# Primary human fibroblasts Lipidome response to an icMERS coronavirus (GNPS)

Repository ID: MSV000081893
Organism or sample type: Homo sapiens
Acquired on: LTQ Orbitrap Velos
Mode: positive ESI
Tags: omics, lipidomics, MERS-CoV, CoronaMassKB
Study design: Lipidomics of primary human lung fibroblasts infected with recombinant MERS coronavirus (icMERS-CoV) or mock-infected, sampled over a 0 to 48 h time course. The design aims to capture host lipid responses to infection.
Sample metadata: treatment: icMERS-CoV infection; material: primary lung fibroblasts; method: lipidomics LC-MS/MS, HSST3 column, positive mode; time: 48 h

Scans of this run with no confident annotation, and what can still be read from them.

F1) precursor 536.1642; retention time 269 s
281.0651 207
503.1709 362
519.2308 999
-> Likely siloxane background ion. This scan alone may not settle the call.

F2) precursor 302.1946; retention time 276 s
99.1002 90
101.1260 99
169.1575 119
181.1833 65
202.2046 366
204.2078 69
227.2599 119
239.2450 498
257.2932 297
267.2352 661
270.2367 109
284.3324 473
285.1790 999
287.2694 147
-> Tentative composition C15H28NO5+. This scan alone may not settle the call. Much of the strong signal is not assigned to this ion.

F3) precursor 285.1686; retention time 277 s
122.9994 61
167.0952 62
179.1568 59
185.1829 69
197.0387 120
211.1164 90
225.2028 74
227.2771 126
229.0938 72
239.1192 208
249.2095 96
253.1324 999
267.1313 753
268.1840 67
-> Tentative composition C15H25O5+. This scan alone may not settle the call. Much of the strong signal is not assigned to this ion.

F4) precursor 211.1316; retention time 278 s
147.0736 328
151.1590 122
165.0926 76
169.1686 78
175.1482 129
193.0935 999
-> Ion formula C12H19O3+; adduct and structure open. This scan alone may not settle the call. Much of the strong signal is not assigned to this ion.

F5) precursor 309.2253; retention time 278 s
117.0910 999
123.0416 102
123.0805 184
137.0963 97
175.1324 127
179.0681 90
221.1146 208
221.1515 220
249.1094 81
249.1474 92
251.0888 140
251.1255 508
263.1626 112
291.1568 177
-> Tentative composition C15H33O6+. This scan alone may not settle the call.

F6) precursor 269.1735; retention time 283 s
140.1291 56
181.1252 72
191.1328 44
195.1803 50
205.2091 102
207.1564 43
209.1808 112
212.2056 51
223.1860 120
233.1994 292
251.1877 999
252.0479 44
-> Tentative composition C15H25O4+. This scan alone may not settle the call. Much of the strong signal is not assigned to this ion.

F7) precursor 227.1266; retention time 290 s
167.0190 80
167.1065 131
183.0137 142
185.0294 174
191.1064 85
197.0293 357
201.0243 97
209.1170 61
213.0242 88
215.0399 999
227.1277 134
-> Ion formula C12H19O4+; adduct and structure open. This scan alone may not settle the call. Much of the strong signal is not assigned to this ion.

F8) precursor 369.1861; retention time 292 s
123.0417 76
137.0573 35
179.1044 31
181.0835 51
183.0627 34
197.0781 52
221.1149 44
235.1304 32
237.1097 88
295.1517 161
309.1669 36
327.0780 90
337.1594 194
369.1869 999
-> Neutral losses: CH4O to 337.1594, C2H4O2 to 309.1669.

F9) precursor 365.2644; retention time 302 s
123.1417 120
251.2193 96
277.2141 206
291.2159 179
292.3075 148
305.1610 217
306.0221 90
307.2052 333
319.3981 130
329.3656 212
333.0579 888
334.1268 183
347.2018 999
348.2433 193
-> Not annotated.

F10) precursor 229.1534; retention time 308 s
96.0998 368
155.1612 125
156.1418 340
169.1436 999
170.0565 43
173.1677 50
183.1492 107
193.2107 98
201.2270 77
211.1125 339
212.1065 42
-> Tentative composition C11H21N2O3+. This scan alone may not settle the call. Much of the strong signal is not assigned to this ion.

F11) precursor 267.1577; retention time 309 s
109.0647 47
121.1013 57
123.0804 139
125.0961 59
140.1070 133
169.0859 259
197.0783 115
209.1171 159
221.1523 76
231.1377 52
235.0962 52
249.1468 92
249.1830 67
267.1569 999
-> Ion C15H23O4+, likely [M+H]+ of C15H22O4; structure open.
Fragment ions: 109.0647 C7H9O+ loss of C8H14O3 | 121.1013 C9H13+ loss of C6H10O4 | 123.0804 C8H11O+ loss of C7H12O3 | 125.0961 C8H13O+ loss of C7H10O3 | 169.0859 C9H13O3+ loss of C6H10O | 209.1171 C12H17O3+ loss of C3H6O | 221.1523 C14H21O2+ loss of CH2O2 | 231.1377 C15H19O2+ loss of 2 H2O | 249.1468 C15H21O3+ loss of H2O | 267.1569 precursor

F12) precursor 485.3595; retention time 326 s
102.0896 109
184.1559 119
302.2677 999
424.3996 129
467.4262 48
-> [M+H]+ of C26H48N2O6; best candidate, uncertain: CC1(C)CC(OC(=O)CCC(=O)OC2CC(C)(C)N(CCO)C(C)(C)C2)CC(C)(C)N1CCO. This scan alone may not settle the call.
Possible structures for C26H48N2O6 [M+H]+ (probability): CC1(C)CC(OC(=O)CCC(=O)OC2CC(C)(C)N(CCO)C(C)(C)C2)CC(C)(C)N1CCO: 0.67 | CCON1C(C)(C)CC(OC(=O)CCC(=O)OC2CC(C)(C)N(OCC)C(C)(C)C2)CC1(C)C: 0.04 | none of these: 0.29
Fragment ions: 302.2677 C17H36NO3+ loss of C9H13NO3

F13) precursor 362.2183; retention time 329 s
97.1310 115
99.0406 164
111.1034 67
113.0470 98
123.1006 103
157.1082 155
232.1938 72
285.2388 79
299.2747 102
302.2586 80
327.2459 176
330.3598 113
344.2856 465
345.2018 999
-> Tentative composition C17H32NO7+. This scan alone may not settle the call. Much of the strong signal is not assigned to this ion.

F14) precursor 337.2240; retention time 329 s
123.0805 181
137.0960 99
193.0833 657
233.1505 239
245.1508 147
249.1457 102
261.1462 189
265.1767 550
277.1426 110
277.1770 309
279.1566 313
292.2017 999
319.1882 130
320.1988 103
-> Neutral losses: NH3 to 320.1988, CH3NO to 292.2017. Formula candidates: C17H29N4O3+ 0.88. The first would be C17H28N4O3 as [M+H]+. Under C17H29N4O3+: peaks explained: 320.1988 C17H26N3O3+, 292.2017 C16H26N3O2+, 137.0960 C9H13O+, 123.0805 C8H11O+.

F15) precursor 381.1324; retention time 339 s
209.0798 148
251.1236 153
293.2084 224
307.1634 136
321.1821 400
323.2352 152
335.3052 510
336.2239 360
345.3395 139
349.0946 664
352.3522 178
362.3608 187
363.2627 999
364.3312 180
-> Tentative composition C20H22NaO6+. This scan alone may not settle the call.

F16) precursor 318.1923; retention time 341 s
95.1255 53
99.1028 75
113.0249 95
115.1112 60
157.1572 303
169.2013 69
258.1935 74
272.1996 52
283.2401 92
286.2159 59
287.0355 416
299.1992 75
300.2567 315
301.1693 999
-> Ion formula C15H28NO6+; adduct and structure open. This scan alone may not settle the call.

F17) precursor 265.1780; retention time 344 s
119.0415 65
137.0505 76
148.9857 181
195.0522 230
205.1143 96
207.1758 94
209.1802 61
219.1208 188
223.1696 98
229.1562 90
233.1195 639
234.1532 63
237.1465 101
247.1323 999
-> Tentative composition C16H25O3+. This scan alone may not settle the call. Much of the strong signal is not assigned to this ion.

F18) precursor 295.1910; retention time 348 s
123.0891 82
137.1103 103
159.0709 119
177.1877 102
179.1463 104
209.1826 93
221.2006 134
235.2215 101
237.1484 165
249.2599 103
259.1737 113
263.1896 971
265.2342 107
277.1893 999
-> Ion formula C17H27O4+; adduct and structure open. This scan alone may not settle the call. Much of the strong signal is not assigned to this ion.

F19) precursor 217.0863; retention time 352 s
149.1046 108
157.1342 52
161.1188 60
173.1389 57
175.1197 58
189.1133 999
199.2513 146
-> Ion formula C13H13O3+; adduct and structure open. This scan alone may not settle the call. Much of the strong signal is not assigned to this ion.

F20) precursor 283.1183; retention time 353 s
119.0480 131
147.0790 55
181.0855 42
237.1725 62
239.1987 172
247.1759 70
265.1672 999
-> Tentative composition C14H19O6+. This scan alone may not settle the call. Much of the strong signal is not assigned to this ion.

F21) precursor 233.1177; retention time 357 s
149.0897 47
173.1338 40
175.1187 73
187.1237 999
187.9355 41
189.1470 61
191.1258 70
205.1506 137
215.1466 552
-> Ion formula C14H17O3+; adduct and structure open. This scan alone may not settle the call. Much of the strong signal is not assigned to this ion.

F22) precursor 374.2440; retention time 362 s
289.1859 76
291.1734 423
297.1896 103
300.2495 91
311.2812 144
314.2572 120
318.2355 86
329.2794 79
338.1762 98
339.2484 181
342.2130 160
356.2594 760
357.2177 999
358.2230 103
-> Tentative composition C21H32N3O3+.

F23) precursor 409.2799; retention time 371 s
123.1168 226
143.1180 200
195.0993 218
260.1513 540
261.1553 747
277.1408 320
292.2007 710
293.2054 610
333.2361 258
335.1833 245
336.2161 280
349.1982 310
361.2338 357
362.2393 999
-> By mass alone: 123.1168 C9H15+.

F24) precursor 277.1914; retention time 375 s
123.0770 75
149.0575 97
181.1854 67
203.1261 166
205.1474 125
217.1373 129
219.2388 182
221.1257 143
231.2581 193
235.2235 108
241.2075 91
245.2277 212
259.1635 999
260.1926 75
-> Tentative composition C16H25N2O2+. This scan alone may not settle the call. Much of the strong signal is not assigned to this ion.

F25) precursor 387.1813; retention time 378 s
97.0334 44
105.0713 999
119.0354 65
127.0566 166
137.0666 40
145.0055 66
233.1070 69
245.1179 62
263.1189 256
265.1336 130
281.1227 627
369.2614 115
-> Tentative composition C22H27O6+. This scan alone may not settle the call. Much of the strong signal is not assigned to this ion.

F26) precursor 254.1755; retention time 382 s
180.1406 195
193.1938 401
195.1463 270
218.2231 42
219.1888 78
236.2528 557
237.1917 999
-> Ion formula C14H24NO3+; adduct and structure open. This scan alone may not settle the call. Much of the strong signal is not assigned to this ion.

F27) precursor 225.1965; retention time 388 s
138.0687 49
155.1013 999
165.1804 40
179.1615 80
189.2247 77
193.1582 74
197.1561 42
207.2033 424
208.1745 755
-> Ion formula C13H25N2O+; adduct and structure open. This scan alone may not settle the call. Much of the strong signal is not assigned to this ion.

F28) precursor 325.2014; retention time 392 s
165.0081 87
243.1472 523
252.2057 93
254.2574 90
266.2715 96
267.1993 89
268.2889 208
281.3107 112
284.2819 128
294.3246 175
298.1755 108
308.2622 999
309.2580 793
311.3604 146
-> Tentative composition C18H29O5+. This scan alone may not settle the call. Much of the strong signal is not assigned to this ion.

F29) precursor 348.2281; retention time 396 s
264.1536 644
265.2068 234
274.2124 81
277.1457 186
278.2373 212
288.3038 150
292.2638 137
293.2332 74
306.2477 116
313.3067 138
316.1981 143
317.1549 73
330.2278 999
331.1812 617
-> Tentative composition C19H30N3O3+. This scan alone may not settle the call.
